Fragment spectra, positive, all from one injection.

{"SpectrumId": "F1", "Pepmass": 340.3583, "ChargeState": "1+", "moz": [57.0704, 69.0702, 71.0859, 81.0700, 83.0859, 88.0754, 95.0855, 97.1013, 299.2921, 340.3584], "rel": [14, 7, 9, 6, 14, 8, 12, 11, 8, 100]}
[M+H]+ of C22H45NO; a weak lead is Docosanamide, CCCCCCCCCCCCCCCCCCCCCC(N)=O or something close to it. Estimated probability 0.53. tR 9.6 min.
Structure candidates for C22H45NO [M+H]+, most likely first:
- Docosanamide, CCCCCCCCCCCCCCCCCCCCCC(N)=O, p=0.53
- none of these, p=0.47
Peak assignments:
- 340.3584 = C22H46NO+ precursor
- 97.1013 = C7H13+
- 95.0855 = C7H11+
- 88.0754 = C4H10NO+
- 83.0859 = C6H11+
- 81.0700 = C6H9+
- 71.0859 = C5H11+
- 69.0702 = C5H9+
- 57.0704 = C4H9+

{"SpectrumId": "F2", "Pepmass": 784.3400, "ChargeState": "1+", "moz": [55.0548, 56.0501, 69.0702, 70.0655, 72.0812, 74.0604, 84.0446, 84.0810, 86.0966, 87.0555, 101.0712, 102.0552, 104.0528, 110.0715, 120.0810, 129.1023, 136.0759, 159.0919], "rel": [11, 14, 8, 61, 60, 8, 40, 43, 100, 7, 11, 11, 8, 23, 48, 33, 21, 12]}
Low-mass fragments fit 159.0919 C10H11N2+, 136.0759 C8H10NO+, 129.1023 C6H13N2O+, 120.0810 C8H10N+, 110.0715 C5H8N3+, 102.0552 C4H8NO2+, 101.0712 C4H9N2O+, 87.0555 C3H7N2O+, 86.0966 C5H12N+, 84.0810 C5H10N+, 84.0446 C4H6NO+, 74.0604 C3H8NO+, 72.0812 C4H10N+, 70.0655 C4H8N+, 69.0702 C5H9+, 56.0501 C3H6N+, 55.0548 C4H7+. Commonly read as 136.0759 (tyrosine immonium), 120.0810 (phenylalanine immonium), 110.0715 (histidine immonium), though other structures fit. tR 5.2 min.

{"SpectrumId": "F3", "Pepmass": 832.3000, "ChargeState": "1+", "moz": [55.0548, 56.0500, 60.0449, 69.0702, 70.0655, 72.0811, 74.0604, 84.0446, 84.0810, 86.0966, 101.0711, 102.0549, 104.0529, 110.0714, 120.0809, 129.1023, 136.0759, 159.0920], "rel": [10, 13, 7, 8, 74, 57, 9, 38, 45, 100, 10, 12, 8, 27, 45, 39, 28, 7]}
Tentative composition C37H50N7O11S2+. Estimated probability 0.54. tR 5.0 min.
Peak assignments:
- 159.0920 = C10H11N2+
- 136.0759 = C8H10NO+
- 129.1023 = C6H13N2O+
- 120.0809 = C8H10N+
- 110.0714 = C5H8N3+
- 104.0529 = C4H10NS+
- 102.0549 = C4H8NO2+
- 101.0711 = C4H9N2O+
- 86.0966 = C5H12N+
- 84.0810 = C5H10N+
- 84.0446 = C4H6NO+
- 74.0604 = C3H8NO+
- 72.0811 = C4H10N+
- 70.0655 = C4H8N+
- 69.0702 = C5H9+
- 60.0449 = C2H6NO+
- 56.0500 = C3H6N+
- 55.0548 = C4H7+

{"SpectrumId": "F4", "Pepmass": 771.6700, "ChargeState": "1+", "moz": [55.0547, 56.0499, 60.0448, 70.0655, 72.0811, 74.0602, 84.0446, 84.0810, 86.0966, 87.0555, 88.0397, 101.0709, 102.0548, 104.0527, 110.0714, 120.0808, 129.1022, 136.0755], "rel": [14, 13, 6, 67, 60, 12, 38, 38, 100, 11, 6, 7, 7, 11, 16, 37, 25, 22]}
Low-mass fragments fit 129.1022 C6H13N2O+, 120.0808 C8H10N+, 110.0714 C5H8N3+, 102.0548 C4H8NO2+, 101.0709 C4H9N2O+, 88.0397 C3H6NO2+, 87.0555 C3H7N2O+, 86.0966 C5H12N+, 84.0810 C5H10N+, 84.0446 C4H6NO+, 74.0602 C3H8NO+, 72.0811 C4H10N+, 70.0655 C4H8N+, 60.0448 C2H6NO+, 56.0499 C3H6N+, 55.0547 C4H7+. Commonly read as 120.0808 (phenylalanine immonium), 110.0714 (histidine immonium), 86.0966 (leucine or isoleucine immonium), though other structures fit. tR 5.8 min.

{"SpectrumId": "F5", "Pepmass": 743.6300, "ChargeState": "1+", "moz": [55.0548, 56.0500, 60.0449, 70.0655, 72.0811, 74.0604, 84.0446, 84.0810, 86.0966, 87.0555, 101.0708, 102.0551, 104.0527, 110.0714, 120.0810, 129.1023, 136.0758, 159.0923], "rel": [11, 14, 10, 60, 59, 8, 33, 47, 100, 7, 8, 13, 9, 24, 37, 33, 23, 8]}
Low-mass fragments fit 159.0923 C10H11N2+, 136.0758 C8H10NO+, 129.1023 C6H13N2O+, 120.0810 C8H10N+, 110.0714 C5H8N3+, 102.0551 C4H8NO2+, 101.0708 C4H9N2O+, 87.0555 C3H7N2O+, 86.0966 C5H12N+, 84.0810 C5H10N+, 84.0446 C4H6NO+, 74.0604 C3H8NO+, 72.0811 C4H10N+, 70.0655 C4H8N+, 60.0449 C2H6NO+, 56.0500 C3H6N+, 55.0548 C4H7+. Commonly read as 136.0758 (tyrosine immonium), 120.0810 (phenylalanine immonium), 110.0714 (histidine immonium), though other structures fit. Candidate ion formulas, none certain: C46H83N2O5+ 0.30. tR 5.1 min.

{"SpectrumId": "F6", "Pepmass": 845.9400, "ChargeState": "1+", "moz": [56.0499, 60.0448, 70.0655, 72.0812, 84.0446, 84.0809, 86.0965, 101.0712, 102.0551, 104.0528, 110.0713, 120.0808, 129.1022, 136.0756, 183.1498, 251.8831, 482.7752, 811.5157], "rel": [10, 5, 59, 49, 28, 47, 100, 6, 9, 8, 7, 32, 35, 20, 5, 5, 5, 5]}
Low-mass fragments fit 136.0756 C8H10NO+, 129.1022 C6H13N2O+, 120.0808 C8H10N+, 110.0713 C5H8N3+, 102.0551 C4H8NO2+, 101.0712 C4H9N2O+, 86.0965 C5H12N+, 84.0809 C5H10N+, 84.0446 C4H6NO+, 72.0812 C4H10N+, 70.0655 C4H8N+, 60.0448 C2H6NO+, 56.0499 C3H6N+. Commonly read as 136.0756 (tyrosine immonium), 120.0808 (phenylalanine immonium), 86.0965 (leucine or isoleucine immonium), though other structures fit. tR 6.5 min.

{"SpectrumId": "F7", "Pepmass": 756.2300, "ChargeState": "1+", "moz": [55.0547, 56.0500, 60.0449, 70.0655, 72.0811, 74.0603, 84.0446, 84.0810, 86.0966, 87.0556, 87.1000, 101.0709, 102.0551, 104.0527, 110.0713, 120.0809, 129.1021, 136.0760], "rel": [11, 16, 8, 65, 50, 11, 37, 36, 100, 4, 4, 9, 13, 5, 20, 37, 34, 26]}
Low-mass fragments fit 136.0760 C8H10NO+, 129.1021 C6H13N2O+, 120.0809 C8H10N+, 110.0713 C5H8N3+, 102.0551 C4H8NO2+, 101.0709 C4H9N2O+, 86.0966 C5H12N+, 84.0810 C5H10N+, 84.0446 C4H6NO+, 74.0603 C3H8NO+, 72.0811 C4H10N+, 70.0655 C4H8N+, 60.0449 C2H6NO+, 56.0500 C3H6N+, 55.0547 C4H7+. Commonly read as 136.0760 (tyrosine immonium), 120.0809 (phenylalanine immonium), 110.0713 (histidine immonium), though other structures fit. Candidate ion formulas, none certain: C28H42N3O21+ 0.21. tR 5.6 min.

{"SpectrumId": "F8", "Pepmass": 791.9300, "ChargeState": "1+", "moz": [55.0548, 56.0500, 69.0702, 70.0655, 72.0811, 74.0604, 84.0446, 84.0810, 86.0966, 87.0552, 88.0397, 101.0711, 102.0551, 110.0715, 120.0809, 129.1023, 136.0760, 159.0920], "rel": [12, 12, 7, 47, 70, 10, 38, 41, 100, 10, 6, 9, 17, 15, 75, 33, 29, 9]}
Low-mass fragments fit 159.0920 C10H11N2+, 136.0760 C8H10NO+, 129.1023 C6H13N2O+, 120.0809 C8H10N+, 110.0715 C5H8N3+, 102.0551 C4H8NO2+, 101.0711 C4H9N2O+, 88.0397 C3H6NO2+, 87.0552 C3H7N2O+, 86.0966 C5H12N+, 84.0810 C5H10N+, 84.0446 C4H6NO+, 74.0604 C3H8NO+, 72.0811 C4H10N+, 70.0655 C4H8N+, 69.0702 C5H9+, 56.0500 C3H6N+, 55.0548 C4H7+. Commonly read as 136.0760 (tyrosine immonium), 120.0809 (phenylalanine immonium), 110.0715 (histidine immonium), though other structures fit. tR 5.7 min.

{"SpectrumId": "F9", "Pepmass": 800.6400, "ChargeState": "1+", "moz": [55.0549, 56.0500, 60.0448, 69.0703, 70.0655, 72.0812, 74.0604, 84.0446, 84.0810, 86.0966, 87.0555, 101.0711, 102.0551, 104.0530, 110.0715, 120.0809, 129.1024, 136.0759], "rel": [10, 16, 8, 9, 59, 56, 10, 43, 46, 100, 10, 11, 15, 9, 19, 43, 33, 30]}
Low-mass fragments fit 136.0759 C8H10NO+, 129.1024 C6H13N2O+, 120.0809 C8H10N+, 110.0715 C5H8N3+, 102.0551 C4H8NO2+, 101.0711 C4H9N2O+, 87.0555 C3H7N2O+, 86.0966 C5H12N+, 84.0810 C5H10N+, 84.0446 C4H6NO+, 74.0604 C3H8NO+, 72.0812 C4H10N+, 70.0655 C4H8N+, 69.0703 C5H9+, 60.0448 C2H6NO+, 56.0500 C3H6N+, 55.0549 C4H7+. Commonly read as 136.0759 (tyrosine immonium), 120.0809 (phenylalanine immonium), 110.0715 (histidine immonium), though other structures fit. tR 5.4 min.

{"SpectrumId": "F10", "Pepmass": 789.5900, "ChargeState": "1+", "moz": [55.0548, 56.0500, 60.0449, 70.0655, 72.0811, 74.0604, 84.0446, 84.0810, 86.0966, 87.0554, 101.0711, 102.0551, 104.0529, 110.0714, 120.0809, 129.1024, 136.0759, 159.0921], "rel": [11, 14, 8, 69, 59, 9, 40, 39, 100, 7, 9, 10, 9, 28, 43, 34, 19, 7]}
Low-mass fragments fit 159.0921 C10H11N2+, 136.0759 C8H10NO+, 129.1024 C6H13N2O+, 120.0809 C8H10N+, 110.0714 C5H8N3+, 102.0551 C4H8NO2+, 101.0711 C4H9N2O+, 87.0554 C3H7N2O+, 86.0966 C5H12N+, 84.0810 C5H10N+, 84.0446 C4H6NO+, 74.0604 C3H8NO+, 72.0811 C4H10N+, 70.0655 C4H8N+, 60.0449 C2H6NO+, 56.0500 C3H6N+, 55.0548 C4H7+. Commonly read as 136.0759 (tyrosine immonium), 120.0809 (phenylalanine immonium), 110.0714 (histidine immonium), though other structures fit. tR 5.0 min.

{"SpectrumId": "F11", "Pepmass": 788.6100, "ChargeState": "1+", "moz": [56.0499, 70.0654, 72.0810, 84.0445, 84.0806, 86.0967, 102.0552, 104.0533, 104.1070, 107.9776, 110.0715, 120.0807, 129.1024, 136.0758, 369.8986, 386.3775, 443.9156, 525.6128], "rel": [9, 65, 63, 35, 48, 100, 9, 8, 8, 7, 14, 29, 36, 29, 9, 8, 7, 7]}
Low-mass fragments fit 136.0758 C8H10NO+, 129.1024 C6H13N2O+, 120.0807 C8H10N+, 110.0715 C5H8N3+, 104.1070 C5H14NO+, 102.0552 C4H8NO2+, 86.0967 C5H12N+, 84.0806 C5H10N+, 84.0445 C4H6NO+, 72.0810 C4H10N+, 70.0654 C4H8N+, 56.0499 C3H6N+. Commonly read as 136.0758 (tyrosine immonium), 120.0807 (phenylalanine immonium), 86.0967 (leucine or isoleucine immonium), though other structures fit. tR 6.4 min.

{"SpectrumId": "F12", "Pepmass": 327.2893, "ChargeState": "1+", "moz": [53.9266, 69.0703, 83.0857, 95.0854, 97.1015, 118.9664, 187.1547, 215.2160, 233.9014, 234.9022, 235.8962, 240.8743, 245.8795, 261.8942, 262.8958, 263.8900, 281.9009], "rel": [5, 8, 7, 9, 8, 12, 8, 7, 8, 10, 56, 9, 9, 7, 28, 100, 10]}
Low-mass fragments fit 97.1015 C7H13+, 95.0854 C7H11+, 83.0857 C6H11+, 69.0703 C5H9+. tR 8.6 min.

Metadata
Source: Mus musculus
Mass spectrometer: Q Exactive
Preparation in this study: Tissue extracted with methanol-water (1:1), sulfadimethoxine internal standard; reverse phase C18 LC-MS/MS on Q Exactive, positive electrospray.
Method: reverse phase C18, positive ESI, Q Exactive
Material: ileum
Extract: methanol-water (1:1)
Data set: ABX 3D Mouse Plates 1-16
